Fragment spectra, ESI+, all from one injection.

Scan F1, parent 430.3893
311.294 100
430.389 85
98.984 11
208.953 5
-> Tentative composition C25H52NO4+. Observed at 1503 s.
Assigned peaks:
311.294: C20H39O2+
430.389: precursor

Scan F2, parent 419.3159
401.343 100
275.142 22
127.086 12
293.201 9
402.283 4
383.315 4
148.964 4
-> Tentative composition C26H43O4+. A better scan would help confirm this. Much of the strong signal is not assigned to this ion. Observed at 1510 s.

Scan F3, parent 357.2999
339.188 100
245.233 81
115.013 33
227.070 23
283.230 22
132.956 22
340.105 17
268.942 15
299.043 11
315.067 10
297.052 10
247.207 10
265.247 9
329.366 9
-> Ion formula C21H41O4+; adduct and structure open. A better scan would help confirm this. Much of the strong signal is not assigned to this ion. Observed at 1517 s.

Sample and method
Organism: Homo sapiens
MS platform: LTQ Orbitrap Velos
Strain: Calu-3
Method: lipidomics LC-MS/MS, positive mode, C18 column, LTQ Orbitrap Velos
Material: cultured lung cells, lipid extract
Treatment: mock infection
Extract: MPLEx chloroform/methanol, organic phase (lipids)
Time: 12 h
Data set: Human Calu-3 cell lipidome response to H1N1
